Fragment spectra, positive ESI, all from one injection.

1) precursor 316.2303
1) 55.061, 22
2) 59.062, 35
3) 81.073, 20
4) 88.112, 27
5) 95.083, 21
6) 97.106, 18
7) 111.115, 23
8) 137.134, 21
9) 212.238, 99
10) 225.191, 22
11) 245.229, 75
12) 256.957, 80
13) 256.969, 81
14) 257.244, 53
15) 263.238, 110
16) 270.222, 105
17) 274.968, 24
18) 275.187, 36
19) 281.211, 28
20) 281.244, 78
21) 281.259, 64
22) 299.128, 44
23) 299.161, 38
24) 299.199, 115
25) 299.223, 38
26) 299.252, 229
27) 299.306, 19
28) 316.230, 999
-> Tentative composition C17H34NO2S+. This spectrum alone may not be enough to confirm it. Retention 1.3 min.

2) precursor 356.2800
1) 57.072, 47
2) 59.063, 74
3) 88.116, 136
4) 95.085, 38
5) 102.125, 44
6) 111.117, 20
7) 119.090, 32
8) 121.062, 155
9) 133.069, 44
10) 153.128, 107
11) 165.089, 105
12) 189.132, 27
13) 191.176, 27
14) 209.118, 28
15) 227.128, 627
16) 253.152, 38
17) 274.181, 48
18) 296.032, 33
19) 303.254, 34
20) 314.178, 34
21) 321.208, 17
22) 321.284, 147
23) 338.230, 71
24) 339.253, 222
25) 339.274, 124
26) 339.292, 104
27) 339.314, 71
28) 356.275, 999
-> Precursor loses NH3 to 339.253. By mass alone: 153.128 C10H17O+, 95.085 C7H11+. Tentative formulas, best first: C20H38NO4+ 0.45. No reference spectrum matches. Retention 1.3 min.

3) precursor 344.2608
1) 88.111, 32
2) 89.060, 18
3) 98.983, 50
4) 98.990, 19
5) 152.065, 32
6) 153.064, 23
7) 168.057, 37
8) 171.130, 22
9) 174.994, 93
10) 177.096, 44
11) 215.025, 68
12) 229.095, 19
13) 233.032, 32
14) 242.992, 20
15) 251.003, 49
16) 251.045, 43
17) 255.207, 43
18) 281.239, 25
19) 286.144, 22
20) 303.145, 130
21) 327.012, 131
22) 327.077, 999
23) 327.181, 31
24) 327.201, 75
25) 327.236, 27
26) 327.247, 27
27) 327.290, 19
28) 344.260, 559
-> Tentative composition C19H38NO2S+. Much of the strong signal is not assigned to this ion. Retention 1.4 min.

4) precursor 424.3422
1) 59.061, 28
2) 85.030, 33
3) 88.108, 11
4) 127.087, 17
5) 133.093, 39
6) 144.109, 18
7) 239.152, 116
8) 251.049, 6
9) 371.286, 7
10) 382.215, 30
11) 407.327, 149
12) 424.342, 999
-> Tentative composition C25H46NO4+. Retention 1.4 min.

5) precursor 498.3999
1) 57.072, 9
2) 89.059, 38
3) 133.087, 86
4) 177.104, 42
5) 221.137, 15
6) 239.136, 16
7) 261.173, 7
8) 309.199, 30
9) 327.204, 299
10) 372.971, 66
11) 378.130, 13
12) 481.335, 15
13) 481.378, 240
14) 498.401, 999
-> Composition C25H56NO8+; not identified further. This scan alone may not settle the call. Retention 1.4 min.

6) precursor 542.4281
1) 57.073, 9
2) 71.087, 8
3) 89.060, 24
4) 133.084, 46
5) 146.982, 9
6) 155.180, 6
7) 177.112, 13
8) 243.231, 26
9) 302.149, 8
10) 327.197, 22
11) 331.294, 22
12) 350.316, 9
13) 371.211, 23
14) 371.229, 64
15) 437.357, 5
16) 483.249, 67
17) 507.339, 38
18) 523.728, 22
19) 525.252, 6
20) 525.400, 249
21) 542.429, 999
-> Precursor loses NH3 to 525.400. By mass alone: 89.060 C4H9O2+. No confident formula. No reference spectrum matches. Retention 1.4 min.

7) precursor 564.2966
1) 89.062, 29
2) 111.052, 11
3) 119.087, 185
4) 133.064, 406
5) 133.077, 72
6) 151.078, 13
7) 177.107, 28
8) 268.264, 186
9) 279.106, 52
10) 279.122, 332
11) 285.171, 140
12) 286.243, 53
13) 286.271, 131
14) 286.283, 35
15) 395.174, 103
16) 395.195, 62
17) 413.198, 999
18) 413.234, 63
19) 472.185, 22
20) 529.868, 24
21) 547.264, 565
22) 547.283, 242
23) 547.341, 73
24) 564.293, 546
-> Tentative composition C33H42NO7+. Retention 1.4 min.
Peaks:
133.064 = C9H9O+
268.264 = C17H34NO+
279.122 = C15H19O5+
285.171 = C15H25O5+
395.174 = C23H25NO5+•
413.234 = C25H33O5+
564.293 = C33H42NO7+ (precursor)

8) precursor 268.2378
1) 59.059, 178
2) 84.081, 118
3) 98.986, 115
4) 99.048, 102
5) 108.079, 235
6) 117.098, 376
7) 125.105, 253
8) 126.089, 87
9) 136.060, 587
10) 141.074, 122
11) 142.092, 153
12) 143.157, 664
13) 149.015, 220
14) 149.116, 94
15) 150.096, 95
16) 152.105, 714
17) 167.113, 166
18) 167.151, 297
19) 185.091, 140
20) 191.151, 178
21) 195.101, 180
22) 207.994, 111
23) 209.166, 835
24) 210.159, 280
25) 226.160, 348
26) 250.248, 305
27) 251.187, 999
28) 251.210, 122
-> By mass alone: 84.081 C5H10N+. No confident formula. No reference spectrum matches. Retention 1.4 min.

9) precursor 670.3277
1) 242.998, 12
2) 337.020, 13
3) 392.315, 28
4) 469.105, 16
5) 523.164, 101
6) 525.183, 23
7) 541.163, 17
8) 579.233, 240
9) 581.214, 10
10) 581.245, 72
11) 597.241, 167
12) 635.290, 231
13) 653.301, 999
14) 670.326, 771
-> Precursor loses NH3 to 653.301, H2O + NH3 to 635.290. No confident formula. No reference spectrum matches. Retention 1.4 min.

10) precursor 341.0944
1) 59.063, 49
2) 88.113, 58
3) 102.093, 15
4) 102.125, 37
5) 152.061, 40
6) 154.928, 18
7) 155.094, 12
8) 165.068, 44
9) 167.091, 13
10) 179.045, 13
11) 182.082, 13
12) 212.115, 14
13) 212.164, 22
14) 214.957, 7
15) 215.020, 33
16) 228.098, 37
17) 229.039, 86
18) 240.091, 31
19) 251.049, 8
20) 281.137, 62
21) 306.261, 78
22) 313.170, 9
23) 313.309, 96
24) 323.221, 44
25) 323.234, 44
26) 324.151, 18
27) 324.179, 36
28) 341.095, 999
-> Tentative composition C19H18O4P+. Retention 1.5 min.

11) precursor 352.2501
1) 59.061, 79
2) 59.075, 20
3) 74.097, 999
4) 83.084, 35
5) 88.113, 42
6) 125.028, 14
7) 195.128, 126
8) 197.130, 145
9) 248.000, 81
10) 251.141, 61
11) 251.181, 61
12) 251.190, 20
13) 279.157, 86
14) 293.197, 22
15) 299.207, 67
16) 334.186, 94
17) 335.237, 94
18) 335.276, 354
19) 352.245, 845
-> By mass alone: 74.097 C4H12N+, 59.061 C2H7N2+. No confident formula. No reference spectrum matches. Retention 1.5 min.

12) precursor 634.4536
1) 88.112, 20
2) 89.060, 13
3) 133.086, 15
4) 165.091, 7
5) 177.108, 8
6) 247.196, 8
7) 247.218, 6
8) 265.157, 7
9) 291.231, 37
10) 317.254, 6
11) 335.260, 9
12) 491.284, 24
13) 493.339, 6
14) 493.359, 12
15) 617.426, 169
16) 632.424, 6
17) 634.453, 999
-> [M+NH4]+ of C33H60O10; best candidate, uncertain: Nonoxynol-9, CCCCCCCCCc1ccc(OCCOCCOCCOCCOCCOCCOCCOCCOCCO)cc1. Class: Phenol ethers. Retention 1.5 min.
Peaks:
89.060 = C4H9O2+
133.086 = C6H13O3+
165.091 = C10H13O2+
291.231 = C19H31O2+
335.260 = C21H35O3+
491.284 = C24H43O10+
617.426 = C33H61O10+
634.453 = C33H64NO10+ (precursor)
Structure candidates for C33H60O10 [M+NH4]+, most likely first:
Nonoxynol-9, CCCCCCCCCc1ccc(OCCOCCOCCOCCOCCOCCOCCOCCOCCO)cc1: 0.64
CCC(C)CCC(CC)c1ccc(OCCOCCOCCOCCOCCOCCOCCOCCOCCO)cc1: 0.07
CCC(C)CC(C)(CC)c1ccc(OCCOCCOCCOCCOCCOCCOCCOCCOCCO)cc1: 0.06
CCCCCCC(C)(C)c1ccc(OCCOCCOCCOCCOCCOCCOCCOCCOCCO)cc1: 0.04
not listed: 0.19

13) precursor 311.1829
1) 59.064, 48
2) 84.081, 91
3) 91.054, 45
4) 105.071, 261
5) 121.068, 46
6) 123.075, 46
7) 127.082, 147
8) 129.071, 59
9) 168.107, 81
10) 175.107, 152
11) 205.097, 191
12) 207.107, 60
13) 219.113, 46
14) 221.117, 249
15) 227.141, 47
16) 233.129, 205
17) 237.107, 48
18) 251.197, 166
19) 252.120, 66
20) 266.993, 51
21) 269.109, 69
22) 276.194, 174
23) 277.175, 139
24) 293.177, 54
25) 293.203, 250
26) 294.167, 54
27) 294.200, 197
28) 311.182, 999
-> By mass alone: 129.071 C10H9+, 91.054 C7H7+, 84.081 C5H10N+. Possible markers: 91.054 (benzyl or tropylium), 84.081 (lysine or pipecolate immonium). No confident formula. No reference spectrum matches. Retention 1.5 min.

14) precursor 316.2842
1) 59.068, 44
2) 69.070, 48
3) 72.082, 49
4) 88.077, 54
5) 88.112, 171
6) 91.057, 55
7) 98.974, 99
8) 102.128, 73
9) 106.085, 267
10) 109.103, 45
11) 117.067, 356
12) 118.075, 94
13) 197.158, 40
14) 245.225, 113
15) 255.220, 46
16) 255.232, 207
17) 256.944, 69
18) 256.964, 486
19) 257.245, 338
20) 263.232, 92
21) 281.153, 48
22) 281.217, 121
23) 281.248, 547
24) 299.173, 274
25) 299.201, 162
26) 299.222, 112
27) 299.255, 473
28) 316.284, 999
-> Composition C18H38NO3+; not identified further. Retention 1.5 min.

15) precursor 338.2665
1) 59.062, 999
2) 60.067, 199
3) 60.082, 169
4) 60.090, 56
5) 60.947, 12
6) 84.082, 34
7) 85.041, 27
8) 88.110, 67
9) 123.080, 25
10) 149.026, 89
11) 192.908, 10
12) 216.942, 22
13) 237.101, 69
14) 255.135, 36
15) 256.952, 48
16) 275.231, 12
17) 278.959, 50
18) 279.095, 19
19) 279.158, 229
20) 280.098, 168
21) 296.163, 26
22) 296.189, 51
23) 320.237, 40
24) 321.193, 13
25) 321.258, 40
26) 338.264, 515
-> Composition C18H37NNaO3+; not identified further. Another ion of the same compound would help confirm this. Retention 1.5 min.

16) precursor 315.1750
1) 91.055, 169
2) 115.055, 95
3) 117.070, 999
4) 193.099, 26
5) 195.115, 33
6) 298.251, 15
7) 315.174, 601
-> Tentative composition C23H23O+. Retention 1.6 min.
Peaks:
91.055 = C7H7+
115.055 = C9H7+
117.070 = C9H9+
315.174 = C23H23O+ (precursor)

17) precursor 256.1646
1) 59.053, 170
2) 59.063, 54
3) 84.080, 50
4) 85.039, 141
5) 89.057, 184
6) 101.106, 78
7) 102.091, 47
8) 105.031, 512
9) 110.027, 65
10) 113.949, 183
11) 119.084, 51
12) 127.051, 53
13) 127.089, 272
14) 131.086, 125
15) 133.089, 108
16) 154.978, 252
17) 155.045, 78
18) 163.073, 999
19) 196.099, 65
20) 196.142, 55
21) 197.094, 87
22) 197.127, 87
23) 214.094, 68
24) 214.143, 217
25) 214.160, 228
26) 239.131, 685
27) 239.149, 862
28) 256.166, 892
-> Tentative composition C12H22N3O3+. This scan alone may not settle the call. Retention 1.6 min.

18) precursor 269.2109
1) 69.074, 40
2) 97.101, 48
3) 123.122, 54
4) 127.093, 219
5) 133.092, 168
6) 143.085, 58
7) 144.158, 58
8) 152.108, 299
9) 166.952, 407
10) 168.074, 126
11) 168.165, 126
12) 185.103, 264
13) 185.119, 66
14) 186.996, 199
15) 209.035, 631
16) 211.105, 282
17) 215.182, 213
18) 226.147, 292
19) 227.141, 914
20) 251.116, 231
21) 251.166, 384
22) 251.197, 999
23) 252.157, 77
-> No confident formula. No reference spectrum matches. Retention 1.6 min.

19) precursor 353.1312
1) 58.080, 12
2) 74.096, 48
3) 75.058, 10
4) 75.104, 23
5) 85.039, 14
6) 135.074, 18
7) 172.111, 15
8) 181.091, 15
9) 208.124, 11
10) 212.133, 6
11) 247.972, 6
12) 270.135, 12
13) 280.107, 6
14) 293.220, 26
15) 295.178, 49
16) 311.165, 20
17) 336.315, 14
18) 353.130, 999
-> Tentative composition C23H22KO+. Another ion of the same compound would help confirm this. Retention 1.6 min.

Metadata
Sample origin: Homo sapiens
Run details: dose: 200 µM oleate for 24 h; genotype: PPP1R3B knockdown (shRNA); treatment: BSA-oleate; strain: HuH-7_Lok; material: HuH-7_Lok liver cell line cells; medium: delipidated serum DMEM
Study: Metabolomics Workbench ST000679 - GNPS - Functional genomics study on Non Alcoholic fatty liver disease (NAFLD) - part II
